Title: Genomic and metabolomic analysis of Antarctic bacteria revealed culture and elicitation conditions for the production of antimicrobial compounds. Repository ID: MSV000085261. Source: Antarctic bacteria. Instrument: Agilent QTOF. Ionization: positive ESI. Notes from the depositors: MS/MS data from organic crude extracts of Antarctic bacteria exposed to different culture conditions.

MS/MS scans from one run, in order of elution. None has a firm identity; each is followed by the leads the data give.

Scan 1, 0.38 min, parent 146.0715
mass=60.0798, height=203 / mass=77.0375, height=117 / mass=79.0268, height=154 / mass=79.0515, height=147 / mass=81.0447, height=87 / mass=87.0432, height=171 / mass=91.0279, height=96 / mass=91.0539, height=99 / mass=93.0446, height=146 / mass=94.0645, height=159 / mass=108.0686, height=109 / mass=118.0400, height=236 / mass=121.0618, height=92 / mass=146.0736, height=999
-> Precursor loses C2H4 to 118.0400. Small ions: 60.0798 C3H10N+. No confident formula. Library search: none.

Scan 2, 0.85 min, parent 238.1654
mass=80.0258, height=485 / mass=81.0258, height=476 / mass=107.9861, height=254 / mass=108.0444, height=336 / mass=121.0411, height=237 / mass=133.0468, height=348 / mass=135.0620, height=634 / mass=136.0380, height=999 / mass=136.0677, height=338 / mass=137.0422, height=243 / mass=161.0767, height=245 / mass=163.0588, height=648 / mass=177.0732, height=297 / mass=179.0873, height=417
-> No confident formula. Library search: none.

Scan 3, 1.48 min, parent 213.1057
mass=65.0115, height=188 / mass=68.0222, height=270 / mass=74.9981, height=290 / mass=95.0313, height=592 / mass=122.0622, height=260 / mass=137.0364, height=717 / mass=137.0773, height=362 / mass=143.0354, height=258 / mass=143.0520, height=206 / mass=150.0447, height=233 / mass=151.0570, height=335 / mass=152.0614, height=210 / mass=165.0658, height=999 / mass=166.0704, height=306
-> No confident formula. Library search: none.

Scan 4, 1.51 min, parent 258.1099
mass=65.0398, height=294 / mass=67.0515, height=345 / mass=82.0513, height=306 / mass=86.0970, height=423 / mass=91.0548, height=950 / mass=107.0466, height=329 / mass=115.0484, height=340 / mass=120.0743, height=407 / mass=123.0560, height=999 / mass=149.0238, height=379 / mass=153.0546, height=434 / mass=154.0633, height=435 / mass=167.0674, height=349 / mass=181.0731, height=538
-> Small ions: 91.0548 C7H7+, 86.0970 C5H12N+, 65.0398 C5H5+. Possible markers: 91.0548 (benzyl or tropylium), 86.0970 (leucine or isoleucine immonium). No confident formula. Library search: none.

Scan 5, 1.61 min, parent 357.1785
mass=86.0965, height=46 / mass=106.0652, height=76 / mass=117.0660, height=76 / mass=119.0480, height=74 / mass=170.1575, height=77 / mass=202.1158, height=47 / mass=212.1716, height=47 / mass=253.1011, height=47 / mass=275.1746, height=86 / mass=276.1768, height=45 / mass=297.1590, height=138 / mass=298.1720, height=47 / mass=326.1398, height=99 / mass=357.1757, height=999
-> Precursor loses C2H4O2 to 297.1590. Small ions: 106.0652 C7H8N+, 86.0965 C5H12N+. Possible markers: 86.0965 (leucine or isoleucine immonium). No confident formula. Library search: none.

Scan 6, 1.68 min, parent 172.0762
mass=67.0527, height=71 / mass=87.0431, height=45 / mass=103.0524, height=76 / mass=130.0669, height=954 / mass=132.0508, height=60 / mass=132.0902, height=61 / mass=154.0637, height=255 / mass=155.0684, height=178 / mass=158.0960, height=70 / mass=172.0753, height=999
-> Tentative composition C11H10NO+. Another ion of the same compound would help confirm this.

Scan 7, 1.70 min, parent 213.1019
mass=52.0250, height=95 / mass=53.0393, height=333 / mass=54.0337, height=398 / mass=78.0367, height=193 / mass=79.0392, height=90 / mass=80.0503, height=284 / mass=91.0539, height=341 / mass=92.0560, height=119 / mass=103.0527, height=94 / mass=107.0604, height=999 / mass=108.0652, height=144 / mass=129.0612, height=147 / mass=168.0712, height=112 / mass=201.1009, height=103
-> Ion C13H13N2O+, likely [M+H]+ of C13H12N2O; structure open.
Assigned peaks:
- 53.0393 = C4H5+ (C9H8N2O lost)
- 54.0337 = C3H4N+ (C10H9NO lost)
- 80.0503 = C5H6N+ (C8H7NO lost)
- 91.0539 = C7H7+ (C6H6N2O lost)
- 103.0527 = C8H7+ (C5H6N2O lost)
- 107.0604 = C6H7N2+ (C7H6O lost)

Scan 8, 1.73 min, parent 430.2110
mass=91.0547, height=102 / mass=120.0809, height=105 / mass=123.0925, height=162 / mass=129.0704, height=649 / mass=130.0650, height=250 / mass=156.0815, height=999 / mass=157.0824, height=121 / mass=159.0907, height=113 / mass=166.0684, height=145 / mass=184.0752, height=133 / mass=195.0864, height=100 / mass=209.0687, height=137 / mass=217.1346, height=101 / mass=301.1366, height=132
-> Small ions: 130.0650 C9H8N+, 123.0925 C7H11N2+, 120.0809 C8H10N+, 91.0547 C7H7+. Possible markers: 130.0650 (indole methylene). No confident formula. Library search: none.

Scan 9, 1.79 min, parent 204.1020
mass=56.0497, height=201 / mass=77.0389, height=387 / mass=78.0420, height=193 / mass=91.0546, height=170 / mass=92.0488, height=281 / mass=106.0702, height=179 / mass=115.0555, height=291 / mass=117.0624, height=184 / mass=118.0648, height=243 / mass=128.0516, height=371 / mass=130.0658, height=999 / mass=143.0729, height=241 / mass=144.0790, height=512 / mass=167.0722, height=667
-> Ion C12H14NO2+, likely [M+H]+ of C12H13NO2; structure open.
Ranked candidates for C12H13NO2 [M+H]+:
- 3,4,5,6-tetrahydro-1H-1-benzazonine-2,7-dione, O=C1CCCCC(=O)c2ccccc2N1, p=0.24
- Indole-3-butyric acid, O=C(O)CCCc1c[nH]c2ccccc12, p=0.15
- 2,3,4,4a-tetrahydro-1H-pyrido[1,2-a][3,1]benzoxazin-6-one, O=C1OC2CCCCN2c2ccccc21, p=0.04
- spiro[1H-3,1-benzoxazine-4,1'-cyclopentane]-2-one, O=C1Nc2ccccc2C2(CCCC2)O1, p=0.03
- other, p=0.54
Assigned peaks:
- 56.0497 = C3H6N+ (C9H8O2 lost)
- 77.0389 = C6H5+ (C6H9NO2 lost)
- 91.0546 = C7H7+ (C5H7NO2 lost)
- 92.0488 = C6H6N+ (C6H8O2 lost)
- 118.0648 = C8H8N+ (C4H6O2 lost)
- 130.0658 = C9H8N+ (C3H6O2 lost)
- 144.0790 = C10H10N+ (C2H4O2 lost)

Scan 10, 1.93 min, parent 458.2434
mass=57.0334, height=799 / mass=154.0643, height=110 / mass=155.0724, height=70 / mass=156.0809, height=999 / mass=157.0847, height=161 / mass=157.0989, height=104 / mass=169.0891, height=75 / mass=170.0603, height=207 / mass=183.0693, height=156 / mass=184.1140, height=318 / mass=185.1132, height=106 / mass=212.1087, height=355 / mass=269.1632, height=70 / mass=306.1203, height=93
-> Small ions: 156.0809 C11H10N+, 57.0334 C3H5O+. No confident formula. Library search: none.

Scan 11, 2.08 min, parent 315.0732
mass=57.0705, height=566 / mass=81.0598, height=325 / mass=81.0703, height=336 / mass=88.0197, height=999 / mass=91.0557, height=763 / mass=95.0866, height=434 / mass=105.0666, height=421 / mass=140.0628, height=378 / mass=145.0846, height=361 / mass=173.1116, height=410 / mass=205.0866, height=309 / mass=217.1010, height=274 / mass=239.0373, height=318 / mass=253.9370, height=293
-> Small ions: 95.0866 C7H11+, 81.0703 C6H9+, 57.0705 C4H9+. No confident formula. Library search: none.

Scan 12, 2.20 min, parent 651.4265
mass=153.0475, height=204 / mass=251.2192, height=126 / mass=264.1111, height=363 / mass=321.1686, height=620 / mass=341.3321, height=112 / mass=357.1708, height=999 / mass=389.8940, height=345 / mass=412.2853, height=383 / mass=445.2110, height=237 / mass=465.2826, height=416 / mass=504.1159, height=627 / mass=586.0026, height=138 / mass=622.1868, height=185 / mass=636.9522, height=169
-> Tentative composition C31H64NaO12+. Another ion of the same compound would help confirm this.

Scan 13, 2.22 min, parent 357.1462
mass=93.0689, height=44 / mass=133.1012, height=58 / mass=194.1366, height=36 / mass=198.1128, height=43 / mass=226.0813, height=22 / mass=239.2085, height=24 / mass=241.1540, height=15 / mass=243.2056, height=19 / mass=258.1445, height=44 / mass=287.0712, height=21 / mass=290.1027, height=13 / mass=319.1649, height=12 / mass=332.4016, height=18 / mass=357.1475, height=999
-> Small ions: 133.1012 C10H13+. Formula candidates: C16H25N2O5S+ (76% of fragment height). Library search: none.

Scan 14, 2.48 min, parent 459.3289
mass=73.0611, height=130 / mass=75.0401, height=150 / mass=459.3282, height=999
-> Composition C23H48NaO7+; not identified further. Another ion of the same compound would help confirm this.

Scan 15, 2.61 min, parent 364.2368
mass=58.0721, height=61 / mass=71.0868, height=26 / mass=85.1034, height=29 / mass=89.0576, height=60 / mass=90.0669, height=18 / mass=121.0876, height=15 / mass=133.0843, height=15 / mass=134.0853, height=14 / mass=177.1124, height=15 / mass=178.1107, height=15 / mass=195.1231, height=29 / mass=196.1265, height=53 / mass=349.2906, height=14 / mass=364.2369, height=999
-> Tentative composition C23H30N3O+. This scan alone may not settle the call.
